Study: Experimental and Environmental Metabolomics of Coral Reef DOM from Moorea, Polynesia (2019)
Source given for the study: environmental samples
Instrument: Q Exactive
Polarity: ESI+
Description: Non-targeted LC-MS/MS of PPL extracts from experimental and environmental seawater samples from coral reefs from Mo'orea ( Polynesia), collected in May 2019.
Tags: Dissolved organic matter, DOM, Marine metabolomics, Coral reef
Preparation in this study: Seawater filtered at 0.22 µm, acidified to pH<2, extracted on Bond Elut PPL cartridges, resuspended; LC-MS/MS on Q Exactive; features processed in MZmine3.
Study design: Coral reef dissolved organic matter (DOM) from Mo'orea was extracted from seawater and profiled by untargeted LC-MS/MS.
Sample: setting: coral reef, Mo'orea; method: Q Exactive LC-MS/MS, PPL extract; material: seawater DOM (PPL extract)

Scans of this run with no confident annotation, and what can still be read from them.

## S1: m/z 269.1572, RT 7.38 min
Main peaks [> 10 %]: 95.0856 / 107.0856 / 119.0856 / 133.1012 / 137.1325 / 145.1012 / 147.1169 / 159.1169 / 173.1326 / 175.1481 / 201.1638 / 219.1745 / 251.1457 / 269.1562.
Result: C15H25O2S+; most likely C15H24O2S as [M+H]+. No structure assigned.
Assigned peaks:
- 95.0856: C7H11+ (loss of C8H14O2S)
- 107.0856: C8H11+ (loss of C7H14O2S)
- 119.0856: C9H11+ (loss of C6H14O2S)
- 133.1012: C10H13+ (loss of C5H12O2S)
- 137.1325: C10H17+ (loss of C5H8O2S)
- 145.1012: C11H13+ (loss of C4H12O2S)
- 147.1169: C11H15+ (loss of C4H10O2S)
- 159.1169: C12H15+ (loss of C3H10O2S)
- 173.1326: C13H17+ (loss of C2H8O2S)
- 175.1481: C13H19+ (loss of C2H6O2S)
- 201.1638: C15H21+ (loss of H4O2S)
- 219.1745: C15H23O+ (loss of H2OS)
- 251.1457: C15H23OS+ (loss of H2O)
- 269.1562: precursor

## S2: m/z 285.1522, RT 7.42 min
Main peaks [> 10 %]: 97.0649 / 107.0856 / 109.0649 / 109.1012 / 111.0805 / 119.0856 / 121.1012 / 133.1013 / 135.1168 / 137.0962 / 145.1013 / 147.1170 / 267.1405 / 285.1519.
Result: C15H25O3S+; most likely C15H24O3S as [M+H]+. No structure assigned.
Assigned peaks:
- 97.0649: C6H9O+ (loss of C9H16O2S)
- 107.0856: C8H11+ (loss of C7H14O3S)
- 109.0649: C7H9O+ (loss of C8H16O2S)
- 109.1012: C8H13+ (loss of C7H12O3S)
- 111.0805: C7H11O+ (loss of C8H14O2S)
- 119.0856: C9H11+ (loss of C6H14O3S)
- 121.1012: C9H13+ (loss of C6H12O3S)
- 133.1013: C10H13+ (loss of C5H12O3S)
- 135.1168: C10H15+ (loss of C5H10O3S)
- 137.0962: C9H13O+ (loss of C6H12O2S)
- 145.1013: C11H13+ (loss of C4H12O3S)
- 147.1170: C11H15+ (loss of C4H10O3S)
- 285.1519: precursor

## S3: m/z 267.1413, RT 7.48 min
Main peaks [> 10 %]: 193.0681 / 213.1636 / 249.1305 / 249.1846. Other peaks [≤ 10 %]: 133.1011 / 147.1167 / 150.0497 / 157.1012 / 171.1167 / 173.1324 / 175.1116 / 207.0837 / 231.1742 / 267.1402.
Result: Ion formula probably C15H23O2S+. This scan alone may not settle the call.
Assigned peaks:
- 193.0681: C11H13OS+ (loss of C4H10O)
- 207.0837: C12H15OS+ (loss of C3H8O)
- 249.1305: C15H21OS+ (loss of H2O)
- 267.1402: precursor

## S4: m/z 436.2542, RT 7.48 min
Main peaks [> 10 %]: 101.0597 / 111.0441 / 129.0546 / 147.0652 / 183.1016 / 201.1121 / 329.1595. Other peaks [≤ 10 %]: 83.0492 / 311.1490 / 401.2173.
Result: [M+NH4]+ of C20H34O9; best candidate, uncertain: (AA-BD)2 linear, O=C(O)CCCCC(=O)OCCCCOC(=O)CCCCC(=O)OCCCCO.
Assigned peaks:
- 83.0492: C5H7O+
- 101.0597: C5H9O2+
- 111.0441: C6H7O2+
- 129.0546: C6H9O3+
- 147.0652: C6H11O4+
- 183.1016: C10H15O3+
- 201.1121: C10H17O4+
- 401.2173: C20H33O8+ (loss of H2O + NH3)
Chance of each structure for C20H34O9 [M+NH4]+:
- (AA-BD)2 linear, O=C(O)CCCCC(=O)OCCCCOC(=O)CCCCC(=O)OCCCCO (63%)
- other (37%)

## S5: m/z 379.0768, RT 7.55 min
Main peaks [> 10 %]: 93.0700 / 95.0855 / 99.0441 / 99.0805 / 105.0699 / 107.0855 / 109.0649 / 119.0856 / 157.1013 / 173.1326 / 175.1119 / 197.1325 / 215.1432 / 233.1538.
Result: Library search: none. Candidate ion formulas, none certain: C16H20BrN4O2+ (score 0.72, explains 95%); C19H20ClO4S+ (score 0.22, explains 95%). The first would be C16H19BrN4O2 as [M+H]+. Under C16H20BrN4O2+: peaks explained: 175.1119 C12H15O+, 173.1326 C13H17+, 157.1013 C12H13+, 119.0856 C9H11+, 109.0649 C7H9O+, 107.0855 C8H11+, 105.0699 C8H9+, 99.0805 C6H11O+, 99.0441 C5H7O2+, 95.0855 C7H11+, 93.0700 C7H9+.

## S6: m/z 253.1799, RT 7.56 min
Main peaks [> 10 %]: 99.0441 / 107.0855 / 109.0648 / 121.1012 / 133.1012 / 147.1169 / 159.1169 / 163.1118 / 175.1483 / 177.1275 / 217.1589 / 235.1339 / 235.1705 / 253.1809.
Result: C15H25O3+; most likely C15H24O3 as [M+H]+. No structure assigned.
Assigned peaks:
- 99.0441: C5H7O2+ (loss of C10H18O)
- 107.0855: C8H11+ (loss of C7H14O3)
- 109.0648: C7H9O+ (loss of C8H16O2)
- 121.1012: C9H13+ (loss of C6H12O3)
- 133.1012: C10H13+ (loss of C5H12O3)
- 147.1169: C11H15+ (loss of C4H10O3)
- 159.1169: C12H15+ (loss of C3H10O3)
- 163.1118: C11H15O+ (loss of C4H10O2)
- 175.1483: C13H19+ (loss of C2H6O3)
- 177.1275: C12H17O+ (loss of C3H8O2)
- 217.1589: C15H21O+ (loss of 2 H2O)
- 253.1809: precursor

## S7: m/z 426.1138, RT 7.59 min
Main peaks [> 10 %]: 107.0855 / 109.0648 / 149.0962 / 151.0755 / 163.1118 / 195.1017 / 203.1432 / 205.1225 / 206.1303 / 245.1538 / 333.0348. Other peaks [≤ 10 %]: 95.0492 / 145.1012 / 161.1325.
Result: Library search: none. Candidate ion formulas, none certain: C13H26NNaO11P+ (score 0.18, explains 100%). Fragments with one fitting formula: 163.1118 C11H15O+, 161.1325 C12H17+, 151.0755 C9H11O2+, 149.0962 C10H13O+, 145.1012 C11H13+, 109.0648 C7H9O+, 107.0855 C8H11+, 95.0492 C6H7O+.

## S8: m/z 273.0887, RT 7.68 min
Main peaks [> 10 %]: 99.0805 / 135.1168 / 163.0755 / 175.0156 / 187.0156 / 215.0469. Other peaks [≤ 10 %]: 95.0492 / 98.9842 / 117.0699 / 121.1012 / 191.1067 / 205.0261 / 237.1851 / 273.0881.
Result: Ion formula probably C12H18O5P+. This scan alone may not settle the call.
Assigned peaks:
- 95.0492: C6H7O+ (loss of C6H11O4P)
- 98.9842: H4O4P+ (loss of C12H14O)
- 99.0805: C6H11O+ (loss of C6H7O4P)
- 117.0699: C9H9+ (loss of C3H9O5P)
- 121.1012: C9H13+ (loss of C3H5O5P)
- 135.1168: C10H15+ (loss of C2H3O5P)
- 163.0755: C10H11O2+ (loss of C2H7O3P)
- 175.0156: C6H8O4P+ (loss of C6H10O)
- 187.0156: C7H8O4P+ (loss of C5H10O)
- 191.1067: C12H15O2+ (loss of H3O3P)
- 205.0261: C7H10O5P+ (loss of C5H8)
- 215.0469: C9H12O4P+ (loss of C3H6O)
- 273.0881: precursor

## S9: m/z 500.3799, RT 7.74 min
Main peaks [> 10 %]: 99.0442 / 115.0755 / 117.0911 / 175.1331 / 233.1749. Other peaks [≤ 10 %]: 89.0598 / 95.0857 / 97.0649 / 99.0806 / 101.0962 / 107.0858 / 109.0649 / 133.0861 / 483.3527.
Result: Likely PPG (8), CC(O)COC(C)COC(C)COC(C)COC(C)COC(C)COC(C)COC(C)CO (C24H50O9, [M+NH4]+).
Assigned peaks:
- 89.0598: C4H9O2+ (piece *COC(C)CO)
- 95.0857: C7H11+
- 97.0649: C6H9O+
- 99.0442: C5H7O2+
- 99.0806: C6H11O+
- 101.0962: C6H13O+
- 107.0858: C8H11+
- 109.0649: C7H9O+
- 115.0755: C6H11O2+
- 117.0911: C6H13O2+
- 133.0861: C6H13O3+
- 175.1331: C9H19O3+
- 233.1749: C12H25O4+
- 483.3527: C24H51O9+ (loss of NH3)
Chance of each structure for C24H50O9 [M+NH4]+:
- PPG (8), CC(O)COC(C)COC(C)COC(C)COC(C)COC(C)COC(C)COC(C)CO (73%)
- OCCCOCCCOCCCOCCCOCCCOCCCOCCCOCCCO (5%)
- CC(O)COC(C)COC(C)COC(C)COCC(C)OCC(C)OCC(C)OCC(C)O (4%)
- other (18%)

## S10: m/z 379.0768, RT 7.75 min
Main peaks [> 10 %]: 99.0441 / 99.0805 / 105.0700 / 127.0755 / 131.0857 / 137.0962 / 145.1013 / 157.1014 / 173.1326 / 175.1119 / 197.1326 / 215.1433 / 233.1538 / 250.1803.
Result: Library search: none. Candidate ion formulas, none certain: C16H20BrN4O2+ (score 0.25, explains 90%); C19H20ClO4S+ (score 0.08, explains 90%). Fragments with one fitting formula: 173.1326 C13H17+, 157.1014 C12H13+, 145.1013 C11H13+, 137.0962 C9H13O+, 131.0857 C10H11+, 127.0755 C7H11O2+, 105.0700 C8H9+, 99.0805 C6H11O+, 99.0441 C5H7O2+.

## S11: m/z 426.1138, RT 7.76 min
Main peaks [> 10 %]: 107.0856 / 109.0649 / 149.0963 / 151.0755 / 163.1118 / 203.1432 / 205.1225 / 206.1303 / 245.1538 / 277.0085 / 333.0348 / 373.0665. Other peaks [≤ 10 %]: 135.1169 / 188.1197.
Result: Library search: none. Candidate ion formulas, none certain: C13H26NNaO11P+ (score 0.18, explains 100%); C17H20N3O10+ (score 0.17, explains 95%). Fragments with one fitting formula: 163.1118 C11H15O+, 151.0755 C9H11O2+, 149.0963 C10H13O+, 135.1169 C10H15+, 109.0649 C7H9O+, 107.0856 C8H11+.

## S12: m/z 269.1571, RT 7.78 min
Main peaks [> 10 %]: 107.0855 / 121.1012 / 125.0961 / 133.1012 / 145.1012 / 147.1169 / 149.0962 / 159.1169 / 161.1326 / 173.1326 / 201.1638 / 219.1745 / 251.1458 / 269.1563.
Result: C15H25O2S+; most likely C15H24O2S as [M+H]+. No structure assigned.
Assigned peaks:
- 107.0855: C8H11+ (loss of C7H14O2S)
- 121.1012: C9H13+ (loss of C6H12O2S)
- 125.0961: C8H13O+ (loss of C7H12OS)
- 133.1012: C10H13+ (loss of C5H12O2S)
- 145.1012: C11H13+ (loss of C4H12O2S)
- 147.1169: C11H15+ (loss of C4H10O2S)
- 149.0962: C10H13O+ (loss of C5H12OS)
- 159.1169: C12H15+ (loss of C3H10O2S)
- 161.1326: C12H17+ (loss of C3H8O2S)
- 173.1326: C13H17+ (loss of C2H8O2S)
- 201.1638: C15H21+ (loss of H4O2S)
- 219.1745: C15H23O+ (loss of H2OS)
- 251.1458: C15H23OS+ (loss of H2O)
- 269.1563: precursor

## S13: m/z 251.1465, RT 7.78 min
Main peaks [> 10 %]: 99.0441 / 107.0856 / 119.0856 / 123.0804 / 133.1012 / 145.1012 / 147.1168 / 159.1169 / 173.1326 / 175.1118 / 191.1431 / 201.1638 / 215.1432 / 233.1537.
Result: Ion formula probably C15H23OS+. Another ion of the same compound would help confirm this.
Assigned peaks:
- 107.0856: C8H11+ (loss of C7H12OS)
- 119.0856: C9H11+ (loss of C6H12OS)
- 123.0804: C8H11O+ (loss of C7H12S)
- 133.1012: C10H13+ (loss of C5H10OS)
- 145.1012: C11H13+ (loss of C4H10OS)
- 147.1168: C11H15+ (loss of C4H8OS)
- 159.1169: C12H15+ (loss of C3H8OS)
- 173.1326: C13H17+ (loss of C2H6OS)
- 175.1118: C12H15O+ (loss of C3H8S)
- 191.1431: C13H19O+ (loss of C2H4S)
- 201.1638: C15H21+ (loss of H2OS)
- 215.1432: C15H19O+ (loss of H4S)

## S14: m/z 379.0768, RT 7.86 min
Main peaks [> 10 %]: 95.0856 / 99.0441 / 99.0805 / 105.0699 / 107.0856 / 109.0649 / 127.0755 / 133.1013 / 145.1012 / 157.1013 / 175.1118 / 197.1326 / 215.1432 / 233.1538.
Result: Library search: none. Candidate ion formulas, none certain: C19H20ClO4S+ (score 0.11, explains 94%). Fragments with one fitting formula: 157.1013 C12H13+, 145.1012 C11H13+, 133.1013 C10H13+, 127.0755 C7H11O2+, 109.0649 C7H9O+, 107.0856 C8H11+, 105.0699 C8H9+, 99.0805 C6H11O+, 99.0441 C5H7O2+, 95.0856 C7H11+.

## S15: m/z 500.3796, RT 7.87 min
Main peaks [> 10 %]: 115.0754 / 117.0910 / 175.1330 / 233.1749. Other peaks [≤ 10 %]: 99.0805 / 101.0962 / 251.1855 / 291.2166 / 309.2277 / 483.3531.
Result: Likely PPG (8), CC(O)COC(C)COC(C)COC(C)COC(C)COC(C)COC(C)COC(C)CO (C24H50O9, [M+NH4]+).
Assigned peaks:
- 115.0754: C6H11O2+
- 117.0910: C6H13O2+
- 175.1330: C9H19O3+
- 233.1749: C12H25O4+
- 483.3531: C24H51O9+ (loss of NH3)
Chance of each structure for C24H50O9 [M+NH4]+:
- PPG (8), CC(O)COC(C)COC(C)COC(C)COC(C)COC(C)COC(C)COC(C)CO (77%)
- OCCCOCCCOCCCOCCCOCCCOCCCOCCCOCCCO (5%)
- CC(O)COC(C)COC(C)COC(C)COCC(C)OCC(C)OCC(C)OCC(C)O (4%)
- other (14%)

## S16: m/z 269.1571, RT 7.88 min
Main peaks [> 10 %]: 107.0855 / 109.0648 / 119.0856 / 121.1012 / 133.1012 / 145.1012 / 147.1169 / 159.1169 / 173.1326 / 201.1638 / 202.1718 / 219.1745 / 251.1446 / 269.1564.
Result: C15H25O2S+; most likely C15H24O2S as [M+H]+. No structure assigned.
Assigned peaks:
- 107.0855: C8H11+ (loss of C7H14O2S)
- 109.0648: C7H9O+ (loss of C8H16OS)
- 119.0856: C9H11+ (loss of C6H14O2S)
- 121.1012: C9H13+ (loss of C6H12O2S)
- 133.1012: C10H13+ (loss of C5H12O2S)
- 145.1012: C11H13+ (loss of C4H12O2S)
- 147.1169: C11H15+ (loss of C4H10O2S)
- 159.1169: C12H15+ (loss of C3H10O2S)
- 173.1326: C13H17+ (loss of C2H8O2S)
- 201.1638: C15H21+ (loss of H4O2S)
- 202.1718: C15H22+•
- 219.1745: C15H23O+ (loss of H2OS)
- 269.1564: precursor

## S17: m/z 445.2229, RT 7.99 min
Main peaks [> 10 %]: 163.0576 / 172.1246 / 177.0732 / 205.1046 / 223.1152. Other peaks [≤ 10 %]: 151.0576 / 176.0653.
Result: Ion formula probably C26H37O2S2+.
Assigned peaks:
- 151.0576: C9H11S+
- 163.0576: C10H11S+
- 172.1246: C13H16+•
- 177.0732: C11H13S+
- 205.1046: C13H17S+
- 223.1152: C13H19OS+

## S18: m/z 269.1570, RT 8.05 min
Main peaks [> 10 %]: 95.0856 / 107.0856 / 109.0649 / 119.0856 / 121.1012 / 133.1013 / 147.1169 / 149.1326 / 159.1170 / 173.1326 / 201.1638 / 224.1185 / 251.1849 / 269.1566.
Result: C15H25O2S+; most likely C15H24O2S as [M+H]+. No structure assigned.
Assigned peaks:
- 95.0856: C7H11+ (loss of C8H14O2S)
- 107.0856: C8H11+ (loss of C7H14O2S)
- 109.0649: C7H9O+ (loss of C8H16OS)
- 119.0856: C9H11+ (loss of C6H14O2S)
- 121.1012: C9H13+ (loss of C6H12O2S)
- 133.1013: C10H13+ (loss of C5H12O2S)
- 147.1169: C11H15+ (loss of C4H10O2S)
- 149.1326: C11H17+ (loss of C4H8O2S)
- 159.1170: C12H15+ (loss of C3H10O2S)
- 173.1326: C13H17+ (loss of C2H8O2S)
- 201.1638: C15H21+ (loss of H4O2S)
- 269.1566: precursor

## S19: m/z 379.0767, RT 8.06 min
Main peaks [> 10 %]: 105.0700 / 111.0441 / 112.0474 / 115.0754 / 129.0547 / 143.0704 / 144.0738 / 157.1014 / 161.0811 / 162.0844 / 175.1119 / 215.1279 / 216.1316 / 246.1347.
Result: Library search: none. No formula scored well. Fragments with one fitting formula: 161.0811 C7H13O4+, 157.1014 C12H13+, 143.0704 C7H11O3+, 129.0547 C6H9O3+, 115.0754 C6H11O2+, 111.0441 C6H7O2+, 105.0700 C8H9+.

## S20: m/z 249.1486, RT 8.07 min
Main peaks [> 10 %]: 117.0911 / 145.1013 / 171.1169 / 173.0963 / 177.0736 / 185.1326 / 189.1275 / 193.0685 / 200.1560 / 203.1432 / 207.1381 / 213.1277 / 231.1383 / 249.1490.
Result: Composition C15H21O3+; not identified further.
Assigned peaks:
- 117.0911: C6H13O2+ (loss of C9H8O)
- 145.1013: C11H13+ (loss of C4H8O3)
- 171.1169: C13H15+ (loss of C2H6O3)
- 173.0963: C12H13O+ (loss of C3H8O2)
- 185.1326: C14H17+ (loss of CH2O2 + H2O)
- 189.1275: C13H17O+ (loss of C2H4O2)
- 203.1432: C14H19O+ (loss of CH2O2)
- 207.1381: C13H19O2+ (loss of C2H2O)
- 213.1277: C15H17O+ (loss of 2 H2O)
- 231.1383: C15H19O2+ (loss of H2O)
- 249.1490: precursor

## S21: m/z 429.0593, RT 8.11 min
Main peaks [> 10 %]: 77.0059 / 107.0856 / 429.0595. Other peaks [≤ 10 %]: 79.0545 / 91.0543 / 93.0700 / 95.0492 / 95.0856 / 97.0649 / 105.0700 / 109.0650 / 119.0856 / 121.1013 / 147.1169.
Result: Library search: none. Candidate ion formulas, none certain: C16H22BrN4O3S+ (score 0.15, explains 97%). Fragments with one fitting formula: 121.1013 C9H13+, 107.0856 C8H11+, 105.0700 C8H9+, 93.0700 C7H9+, 79.0545 C6H7+.

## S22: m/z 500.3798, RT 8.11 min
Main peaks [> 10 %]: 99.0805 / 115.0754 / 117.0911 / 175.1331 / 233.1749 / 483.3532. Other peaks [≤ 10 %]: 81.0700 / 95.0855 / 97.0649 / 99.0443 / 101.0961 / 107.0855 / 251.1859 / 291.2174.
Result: Likely PPG (8), CC(O)COC(C)COC(C)COC(C)COC(C)COC(C)COC(C)COC(C)CO (C24H50O9, [M+NH4]+).
Assigned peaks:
- 81.0700: C6H9+
- 95.0855: C7H11+
- 97.0649: C6H9O+
- 99.0443: C5H7O2+
- 99.0805: C6H11O+
- 101.0961: C6H13O+
- 107.0855: C8H11+
- 115.0754: C6H11O2+
- 117.0911: C6H13O2+
- 175.1331: C9H19O3+
- 233.1749: C12H25O4+
- 251.1859: C12H27O5+
- 483.3532: C24H51O9+ (loss of NH3)
Chance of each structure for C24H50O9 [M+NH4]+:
- PPG (8), CC(O)COC(C)COC(C)COC(C)COC(C)COC(C)COC(C)COC(C)CO (74%)
- OCCCOCCCOCCCOCCCOCCCOCCCOCCCOCCCO (5%)
- CC(O)COC(C)COC(C)COC(C)COCC(C)OCC(C)OCC(C)OCC(C)O (4%)
- other (17%)

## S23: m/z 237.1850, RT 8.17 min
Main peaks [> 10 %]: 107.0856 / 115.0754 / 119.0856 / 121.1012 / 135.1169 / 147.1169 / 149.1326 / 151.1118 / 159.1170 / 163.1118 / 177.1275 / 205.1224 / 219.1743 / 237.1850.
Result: Composition C15H25O2+; not identified further.
Assigned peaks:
- 107.0856: C8H11+ (loss of C7H14O2)
- 115.0754: C6H11O2+ (loss of C9H14)
- 119.0856: C9H11+ (loss of C6H14O2)
- 121.1012: C9H13+ (loss of C6H12O2)
- 135.1169: C10H15+ (loss of C5H10O2)
- 147.1169: C11H15+ (loss of C4H10O2)
- 149.1326: C11H17+ (loss of C4H8O2)
- 151.1118: C10H15O+ (loss of C5H10O)
- 159.1170: C12H15+ (loss of C3H10O2)
- 163.1118: C11H15O+ (loss of C4H10O)
- 177.1275: C12H17O+ (loss of C3H8O)
- 219.1743: C15H23O+ (loss of H2O)
- 237.1850: precursor

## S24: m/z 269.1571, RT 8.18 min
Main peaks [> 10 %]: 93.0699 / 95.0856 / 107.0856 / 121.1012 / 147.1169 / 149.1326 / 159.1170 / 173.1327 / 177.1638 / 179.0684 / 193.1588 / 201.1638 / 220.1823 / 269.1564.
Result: Ion formula probably C15H25O2S+.
Assigned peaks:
- 93.0699: C7H9+ (loss of C8H16O2S)
- 95.0856: C7H11+ (loss of C8H14O2S)
- 107.0856: C8H11+ (loss of C7H14O2S)
- 121.1012: C9H13+ (loss of C6H12O2S)
- 147.1169: C11H15+ (loss of C4H10O2S)
- 149.1326: C11H17+ (loss of C4H8O2S)
- 159.1170: C12H15+ (loss of C3H10O2S)
- 173.1327: C13H17+ (loss of C2H8O2S)
- 177.1638: C13H21+ (loss of C2H4O2S)
- 193.1588: C13H21O+ (loss of C2H4OS)
- 201.1638: C15H21+ (loss of H4O2S)
- 220.1823: C15H24O+•
- 269.1564: precursor

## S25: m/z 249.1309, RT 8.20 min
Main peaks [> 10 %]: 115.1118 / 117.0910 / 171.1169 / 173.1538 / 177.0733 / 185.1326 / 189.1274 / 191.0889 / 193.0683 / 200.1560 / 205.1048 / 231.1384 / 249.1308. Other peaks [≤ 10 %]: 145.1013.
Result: Ion formula probably C15H21OS+.
Assigned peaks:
- 115.1118: C7H15O+ (loss of C8H6S)
- 145.1013: C11H13+ (loss of C4H8OS)
- 171.1169: C13H15+ (loss of C2H6OS)
- 177.0733: C11H13S+ (loss of C4H8O)
- 185.1326: C14H17+ (loss of CH4OS)
- 189.1274: C13H17O+ (loss of C2H4S)
- 191.0889: C12H15S+ (loss of C3H6O)
- 193.0683: C11H13OS+ (loss of C4H8)
- 200.1560: C15H20+•
- 205.1048: C13H17S+ (loss of C2H4O)
- 249.1308: precursor

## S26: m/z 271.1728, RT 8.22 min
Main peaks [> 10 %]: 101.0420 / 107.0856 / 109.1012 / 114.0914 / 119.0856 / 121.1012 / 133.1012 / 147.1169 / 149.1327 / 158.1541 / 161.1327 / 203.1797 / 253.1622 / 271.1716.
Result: C15H27O2S+; most likely C15H26O2S as [M+H]+. No structure assigned.
Assigned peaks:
- 101.0420: C5H9S+ (loss of C10H18O2)
- 107.0856: C8H11+ (loss of C7H16O2S)
- 109.1012: C8H13+ (loss of C7H14O2S)
- 119.0856: C9H11+ (loss of C6H16O2S)
- 121.1012: C9H13+ (loss of C6H14O2S)
- 133.1012: C10H13+ (loss of C5H14O2S)
- 147.1169: C11H15+ (loss of C4H12O2S)
- 149.1327: C11H17+ (loss of C4H10O2S)
- 161.1327: C12H17+ (loss of C3H10O2S)
- 203.1797: C15H23+ (loss of H4O2S)
- 253.1622: C15H25OS+ (loss of H2O)
- 271.1716: precursor

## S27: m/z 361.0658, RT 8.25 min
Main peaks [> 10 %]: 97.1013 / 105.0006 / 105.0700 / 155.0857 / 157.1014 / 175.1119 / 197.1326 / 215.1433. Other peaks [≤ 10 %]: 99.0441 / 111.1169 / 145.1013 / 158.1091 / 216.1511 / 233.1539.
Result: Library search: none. Candidate ion formulas, none certain: C16H18BrN4O+ (score 0.27, explains 76%). Fragments with one fitting formula: 157.1014 C12H13+, 155.0857 C12H11+, 145.1013 C11H13+, 111.1169 C8H15+, 105.0700 C8H9+, 99.0441 C5H7O2+, 97.1013 C7H13+.

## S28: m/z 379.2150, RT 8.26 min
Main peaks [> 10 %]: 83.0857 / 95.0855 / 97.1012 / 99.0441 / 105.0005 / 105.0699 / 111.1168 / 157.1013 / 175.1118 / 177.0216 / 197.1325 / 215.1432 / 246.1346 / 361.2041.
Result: C18H35O6S+; most likely C18H34O6S as [M+H]+. No structure assigned.
Assigned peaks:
- 83.0857: C6H11+
- 95.0855: C7H11+
- 97.1012: C7H13+
- 99.0441: C5H7O2+
- 105.0005: C3H5O2S+
- 105.0699: C8H9+
- 111.1168: C8H15+
- 157.1013: C12H13+
- 175.1118: C12H15O+
- 177.0216: C6H9O4S+
- 197.1325: C15H17+ (loss of C3H18O6S)
- 215.1432: C15H19O+ (loss of C3H16O5S)
- 361.2041: C18H33O5S+ (loss of H2O)

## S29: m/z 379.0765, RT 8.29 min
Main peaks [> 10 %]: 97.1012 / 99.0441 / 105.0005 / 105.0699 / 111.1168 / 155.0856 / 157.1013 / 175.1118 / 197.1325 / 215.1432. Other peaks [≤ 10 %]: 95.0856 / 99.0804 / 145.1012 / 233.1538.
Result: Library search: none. Candidate ion formulas, none certain: C16H20BrN4O2+ (score 0.36, explains 92%); C19H20ClO4S+ (score 0.23, explains 96%). Fragments with one fitting formula: 157.1013 C12H13+, 155.0856 C12H11+, 145.1012 C11H13+, 111.1168 C8H15+, 105.0699 C8H9+, 99.0804 C6H11O+, 99.0441 C5H7O2+, 97.1012 C7H13+, 95.0856 C7H11+.
